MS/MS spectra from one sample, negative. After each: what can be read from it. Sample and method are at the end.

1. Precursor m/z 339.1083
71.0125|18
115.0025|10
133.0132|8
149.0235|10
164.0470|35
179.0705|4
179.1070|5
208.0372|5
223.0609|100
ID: Ion C16H19O8-, likely [M-H]- of C16H20O8; structure open. The spectrum may be mixed. Elutes at 6.4 min. Energy setting: 30.

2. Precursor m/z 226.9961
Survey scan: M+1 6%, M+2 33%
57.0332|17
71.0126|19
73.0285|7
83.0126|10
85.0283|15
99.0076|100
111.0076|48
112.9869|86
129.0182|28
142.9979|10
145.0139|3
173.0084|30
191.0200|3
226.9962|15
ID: Ion C6H8ClO7-, likely [M-H]- of C6H9ClO7; structure open. Elutes at 6.4 min. Energy setting: 30.
Possible structures (probability): O=C1OC(C(O)CO)C2(O)OC12O as [M+Cl]- (0.08); 5-[(1S)-1,2-dihydroxyethyl]-4-hydroperoxyoxolane-2,3-dione, O=C1OC(C(O)CO)C(OO)C1=O as [M+Cl]- (0.07); 5-[(1S)-1,2-dihydroxyethyl]-3,3-dihydroxyoxolane-2,4-dione, O=C1OC(C(O)CO)C(=O)C1(O)O as [M+Cl]- (0.06); O=C(O)C(O)C(O)C(Cl)C(O)C(=O)O as [M-H]- (in silico) (0.04); not listed (0.75)
Peak assignments: m/z 226.9962 C6H8ClO7- (precursor); m/z 173.0084 C6H5O6- loss of H3ClO; m/z 142.9979 C5H3O5- loss of CH5ClO2; m/z 129.0182 C5H5O4- loss of CH3ClO3; m/z 112.9869 C4HO4-; m/z 111.0076 C5H3O3-; m/z 99.0076 C4H3O3-; m/z 85.0283 C4H5O2-; m/z 83.0126 C4H3O2-; m/z 73.0285 C3H5O2-; m/z 71.0126 C3H3O2-; m/z 57.0332 C3H5O-

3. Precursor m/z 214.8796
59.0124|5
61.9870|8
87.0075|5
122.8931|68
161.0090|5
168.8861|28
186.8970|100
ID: Reads as inorganic or metal-containing ion. Elutes at 6.4 min. Energy setting: 30.

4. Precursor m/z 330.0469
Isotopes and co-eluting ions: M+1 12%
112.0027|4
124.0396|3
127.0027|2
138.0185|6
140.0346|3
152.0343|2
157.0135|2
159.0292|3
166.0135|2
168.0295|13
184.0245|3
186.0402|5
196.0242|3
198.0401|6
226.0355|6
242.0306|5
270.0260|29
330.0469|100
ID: Fragments with one fitting formula: 140.0346 C6H6NO3-, 127.0027 C5H3O4-, 112.0027 C4H2NO3-. Formula: undetermined. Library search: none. Elutes at 6.4 min. Energy setting: 30.

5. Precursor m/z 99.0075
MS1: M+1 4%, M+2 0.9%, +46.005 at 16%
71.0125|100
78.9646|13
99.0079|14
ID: Ion formula probably C4H3O3-. Elutes at 6.4 min. Energy setting: 30.
Peak assignments: m/z 99.0079 C4H3O3- (precursor); m/z 71.0125 C3H3O2- loss of CO

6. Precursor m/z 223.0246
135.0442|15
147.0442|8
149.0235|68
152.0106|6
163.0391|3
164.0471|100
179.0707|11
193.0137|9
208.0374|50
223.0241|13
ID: Ion C10H7O6-, likely [M-H]- of C10H8O6; structure open. Much of the strong signal is not assigned to this ion. The spectrum may be mixed. Elutes at 6.4 min. Energy setting: 30.

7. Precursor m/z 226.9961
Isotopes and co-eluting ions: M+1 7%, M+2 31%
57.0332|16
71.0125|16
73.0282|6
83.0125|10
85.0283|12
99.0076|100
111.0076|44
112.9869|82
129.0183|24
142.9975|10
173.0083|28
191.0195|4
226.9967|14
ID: Ion C6H8ClO7-, likely [M-H]- of C6H9ClO7; structure open. Elutes at 6.4 min. Energy setting: 30.
Possible structures (probability): O=C1OC(C(O)CO)C2(O)OC12O as [M+Cl]- (0.08); 5-[(1S)-1,2-dihydroxyethyl]-4-hydroperoxyoxolane-2,3-dione, O=C1OC(C(O)CO)C(OO)C1=O as [M+Cl]- (0.07); 5-[(1S)-1,2-dihydroxyethyl]-3,3-dihydroxyoxolane-2,4-dione, O=C1OC(C(O)CO)C(=O)C1(O)O as [M+Cl]- (0.06); O=C(O)C(O)C(O)C(Cl)C(O)C(=O)O as [M-H]- (in silico) (0.04); not listed (0.75)
Peak assignments: m/z 226.9967 C6H8ClO7- (precursor); m/z 173.0083 C6H5O6- loss of H3ClO; m/z 142.9975 C5H3O5- loss of CH5ClO2; m/z 129.0183 C5H5O4- loss of CH3ClO3; m/z 112.9869 C4HO4-; m/z 111.0076 C5H3O3-; m/z 99.0076 C4H3O3-; m/z 85.0283 C4H5O2-; m/z 83.0125 C4H3O2-; m/z 73.0282 C3H5O2-; m/z 71.0125 C3H3O2-; m/z 57.0332 C3H5O-

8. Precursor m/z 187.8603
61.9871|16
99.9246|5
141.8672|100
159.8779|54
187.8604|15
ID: Reads as inorganic or metal-containing ion. Elutes at 6.4 min. Energy setting: 30.

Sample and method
Species: Arabidopsis thaliana
Instrument: Thermo Q Exactive HF hybrid Orbitrap
This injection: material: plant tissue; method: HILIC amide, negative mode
Title: Arabidopsis Nit1 knockout metabolomics
